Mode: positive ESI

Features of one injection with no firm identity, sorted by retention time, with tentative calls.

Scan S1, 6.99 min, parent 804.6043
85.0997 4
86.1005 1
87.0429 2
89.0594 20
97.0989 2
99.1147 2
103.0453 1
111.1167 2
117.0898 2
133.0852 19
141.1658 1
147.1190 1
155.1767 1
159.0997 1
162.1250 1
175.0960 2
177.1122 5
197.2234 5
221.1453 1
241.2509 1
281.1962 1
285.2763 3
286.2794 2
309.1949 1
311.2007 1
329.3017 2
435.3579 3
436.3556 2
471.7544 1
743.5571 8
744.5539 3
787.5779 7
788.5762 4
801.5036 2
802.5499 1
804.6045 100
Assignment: Likely formula C40H82O14 ([M+NH4]+, ion C40H86NO14+). A better scan would help confirm this. (p = 0.72).
Possible structures for C40H82O14 [M+NH4]+ (probability): CCCCCCCCCCCCCCOCCOCCOCCOCCOCCOCCOCCOCCOCCOCCOCCOCCOCCO (23%); not listed (77%)
Fragment ions: 89.0594 C4H9O2+; 111.1167 C8H15+; 117.0898 C6H13O2+; 133.0852 C6H13O3+; 175.0960 C8H15O4+; 177.1122 C8H17O4+; 281.1962 C13H29O6+; 311.2007 C21H27O2+; 436.3556 C30H46NO+; 787.5779 C40H83O14+ (loss of NH3); 804.6045 C40H86NO14+ precursor

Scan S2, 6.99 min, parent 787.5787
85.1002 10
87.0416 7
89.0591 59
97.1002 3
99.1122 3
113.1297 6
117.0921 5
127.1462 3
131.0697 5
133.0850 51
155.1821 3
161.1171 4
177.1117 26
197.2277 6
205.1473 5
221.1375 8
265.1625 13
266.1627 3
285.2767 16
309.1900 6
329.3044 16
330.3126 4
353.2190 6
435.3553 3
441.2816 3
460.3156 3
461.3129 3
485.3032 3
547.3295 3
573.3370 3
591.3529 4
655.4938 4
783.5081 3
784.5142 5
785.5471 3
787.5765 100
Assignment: Likely formula C40H82O14 ([M+H]+, ion C40H83O14+). (p = 0.79).
Possible structures for C40H82O14 [M+H]+ (probability): CCCCCCCCCCCCCCOCCOCCOCCOCCOCCOCCOCCOCCOCCOCCOCCOCCOCCO (35%); not listed (65%)
Fragment ions: 85.1002 C6H13+; 89.0591 C4H9O2+; 97.1002 C7H13+; 131.0697 C6H11O3+; 133.0850 C6H13O3+; 161.1171 C8H17O3+; 177.1117 C8H17O4+; 221.1375 C10H21O5+; 309.1900 C14H29O7+; 329.3044 C20H41O3+; 547.3295 C24H51O13+; 787.5765 C40H83O14+ precursor

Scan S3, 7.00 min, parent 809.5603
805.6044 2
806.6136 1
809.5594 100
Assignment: Ion formula probably C40H82NaO14+. Another ion of the same compound would help confirm this.

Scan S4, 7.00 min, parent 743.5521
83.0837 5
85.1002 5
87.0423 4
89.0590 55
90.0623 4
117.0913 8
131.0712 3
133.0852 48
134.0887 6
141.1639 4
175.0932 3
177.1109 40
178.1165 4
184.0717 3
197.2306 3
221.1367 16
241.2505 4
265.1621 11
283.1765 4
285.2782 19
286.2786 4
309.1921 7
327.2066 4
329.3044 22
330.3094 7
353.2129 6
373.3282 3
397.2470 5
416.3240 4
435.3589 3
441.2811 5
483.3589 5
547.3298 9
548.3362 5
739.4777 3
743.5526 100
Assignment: Likely formula C38H78O13 ([M+H]+, ion C38H79O13+). (p = 0.80).
Possible structures for C38H78O13 [M+H]+ (probability): CCCCCCCCCCCCCCOCCOCCOCCOCCOCCOCCOCCOCCOCCOCCOCCOCCO (46%); not listed (54%)
Fragment ions: 85.1002 C6H13+; 89.0590 C4H9O2+; 117.0913 C6H13O2+; 133.0852 C6H13O3+; 141.1639 C10H21+; 177.1109 C8H17O4+; 285.2782 C18H37O2+; 329.3044 C20H41O3+; 547.3298 C24H51O13+; 743.5526 C38H79O13+ precursor

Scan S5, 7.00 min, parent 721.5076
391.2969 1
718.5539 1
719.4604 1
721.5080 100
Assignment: Ion formula probably C36H74NaO12+. Another ion of the same compound would help confirm this.

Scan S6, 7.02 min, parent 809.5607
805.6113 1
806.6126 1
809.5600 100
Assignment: Ion formula probably C40H82NaO14+. Another ion of the same compound would help confirm this.

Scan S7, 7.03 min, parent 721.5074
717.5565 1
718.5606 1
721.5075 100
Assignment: Composition C36H74NaO12+; not identified further. Another ion of the same compound would help confirm this.

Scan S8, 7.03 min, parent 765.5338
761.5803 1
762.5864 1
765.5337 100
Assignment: Ion formula probably C38H78NaO13+. Another ion of the same compound would help confirm this.

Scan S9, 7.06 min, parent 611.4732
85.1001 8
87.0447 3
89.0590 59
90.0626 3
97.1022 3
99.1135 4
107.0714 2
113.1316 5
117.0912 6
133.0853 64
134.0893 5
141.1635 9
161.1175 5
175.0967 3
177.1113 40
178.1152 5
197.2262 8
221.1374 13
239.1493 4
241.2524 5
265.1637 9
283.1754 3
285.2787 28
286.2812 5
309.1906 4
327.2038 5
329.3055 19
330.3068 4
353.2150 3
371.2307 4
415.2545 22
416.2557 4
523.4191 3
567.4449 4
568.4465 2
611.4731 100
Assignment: [M+H]+ of C32H66O10; probably CCCCCCCCCCCCCCOCCOCCOCCOCCOCCOCCOCCOCCOCCO or a near isomer. (p = 0.72).
Possible structures for C32H66O10 [M+H]+ (probability): CCCCCCCCCCCCCCOCCOCCOCCOCCOCCOCCOCCOCCOCCO (72%); not listed (28%)
Fragment ions: 85.1001 C6H13+; 89.0590 C4H9O2+; 113.1316 C8H17+; 117.0912 C6H13O2+; 133.0853 C6H13O3+; 141.1635 C10H21+; 161.1175 C8H17O3+; 175.0967 C8H15O4+; 177.1113 C8H17O4+; 197.2262 C14H29+; 221.1374 C10H21O5+; 239.1493 C10H23O6+; 241.2524 C16H33O+; 265.1637 C12H25O6+; 283.1754 C12H27O7+; 285.2787 C18H37O2+; 309.1906 C14H29O7+; 329.3055 C20H41O3+; 415.2545 C18H39O10+; 523.4191 C28H59O8+ (loss of C4H8O2); 567.4449 C30H63O9+ (loss of C2H4O); 611.4731 C32H67O10+ precursor

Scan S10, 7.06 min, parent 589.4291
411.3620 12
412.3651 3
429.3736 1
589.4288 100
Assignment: Ion formula probably C30H62NaO9+. Another ion of the same compound would help confirm this.

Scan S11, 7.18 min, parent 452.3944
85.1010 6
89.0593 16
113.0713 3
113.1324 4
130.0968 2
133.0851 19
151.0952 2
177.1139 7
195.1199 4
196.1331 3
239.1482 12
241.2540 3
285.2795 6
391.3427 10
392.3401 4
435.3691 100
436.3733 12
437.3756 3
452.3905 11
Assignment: Tentatively CCCCCCCCCCCCCCOCCOCCOCCOCCOCCO or a related isomer (C24H50O6, [M+NH4]+). (p = 0.64).
Possible structures for C24H50O6 [M+NH4]+ (probability): CCCCCCCCCCCCCCOCCOCCOCCOCCOCCO (64%); not listed (36%)
Fragment ions: 85.1010 C6H13+; 239.1482 C10H23O6+; 391.3427 C22H47O5+ (loss of C2H7NO); 435.3691 C24H51O6+ (loss of NH3); 452.3905 C24H54NO6+ precursor

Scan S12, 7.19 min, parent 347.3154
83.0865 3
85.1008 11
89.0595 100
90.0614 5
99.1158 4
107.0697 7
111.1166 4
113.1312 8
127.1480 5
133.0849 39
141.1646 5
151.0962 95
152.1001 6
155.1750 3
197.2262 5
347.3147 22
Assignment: [M+H]+ of C20H42O4; probably 2-[2-(2-tetradecoxyethoxy)ethoxy]ethanol, CCCCCCCCCCCCCCOCCOCCOCCO or a near isomer. Likely class: Organooxygen compounds. (p = 0.73).
Possible structures for C20H42O4 [M+H]+ (probability): 2-[2-(2-tetradecoxyethoxy)ethoxy]ethanol, CCCCCCCCCCCCCCOCCOCCOCCO (73%); not listed (27%)
Fragment ions: 85.1008 C6H13+; 107.0697 C4H11O3+; 111.1166 C8H15+; 127.1480 C9H19+; 151.0962 C6H15O4+; 197.2262 C14H29+; 347.3147 C20H43O4+ precursor

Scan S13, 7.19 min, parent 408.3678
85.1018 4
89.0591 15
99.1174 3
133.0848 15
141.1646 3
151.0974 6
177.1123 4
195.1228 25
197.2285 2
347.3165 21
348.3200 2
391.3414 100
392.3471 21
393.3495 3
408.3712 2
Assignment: Tentatively 2-[2-[2-(2-tetradecoxyethoxy)ethoxy]ethoxy]ethanol, CCCCCCCCCCCCCCOCCOCCOCCOCCO or a related isomer (C22H46O5, [M+NH4]+). Likely class: Organooxygen compounds. (p = 0.62).
Possible structures for C22H46O5 [M+NH4]+ (probability): 2-[2-[2-(2-tetradecoxyethoxy)ethoxy]ethoxy]ethanol, CCCCCCCCCCCCCCOCCOCCOCCOCCO (62%); not listed (38%)
Fragment ions: 85.1018 C6H13+; 195.1228 C8H19O5+; 347.3165 C20H43O4+ (loss of C2H7NO); 391.3414 C22H47O5+ (loss of NH3); 408.3712 C22H50NO5+ precursor

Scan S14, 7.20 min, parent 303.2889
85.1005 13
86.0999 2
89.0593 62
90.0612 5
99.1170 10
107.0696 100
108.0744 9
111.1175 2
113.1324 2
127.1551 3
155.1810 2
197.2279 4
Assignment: Tentatively 2-(2-tetradecoxyethoxy)ethanol, CCCCCCCCCCCCCCOCCOCCO or a related isomer (C18H38O3, [M+H]+). (p = 0.52).
Possible structures for C18H38O3 [M+H]+ (probability): 2-(2-tetradecoxyethoxy)ethanol, CCCCCCCCCCCCCCOCCOCCO (52%); not listed (48%)
Fragment ions: 85.1005 C6H13+; 99.1170 C7H15+; 107.0696 C4H11O3+

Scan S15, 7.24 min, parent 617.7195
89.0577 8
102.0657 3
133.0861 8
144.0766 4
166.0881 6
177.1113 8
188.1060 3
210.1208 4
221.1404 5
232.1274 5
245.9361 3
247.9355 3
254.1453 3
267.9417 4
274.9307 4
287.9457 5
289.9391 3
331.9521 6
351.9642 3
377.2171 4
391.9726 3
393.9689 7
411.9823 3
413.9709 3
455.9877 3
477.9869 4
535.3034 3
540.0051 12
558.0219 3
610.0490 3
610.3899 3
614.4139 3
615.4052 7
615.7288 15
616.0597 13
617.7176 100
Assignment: Likely inorganic or metal-containing ion. A better scan would help confirm this. (p = 0.78)

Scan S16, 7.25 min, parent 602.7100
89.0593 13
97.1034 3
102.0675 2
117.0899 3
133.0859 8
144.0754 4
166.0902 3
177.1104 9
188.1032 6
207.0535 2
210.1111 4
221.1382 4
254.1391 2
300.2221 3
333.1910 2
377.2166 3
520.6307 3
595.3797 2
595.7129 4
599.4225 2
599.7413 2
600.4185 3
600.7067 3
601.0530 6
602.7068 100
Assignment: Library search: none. Formula: undetermined. Low-mass fragments fit 133.0859 C6H13O3+, 89.0593 C4H9O2+.
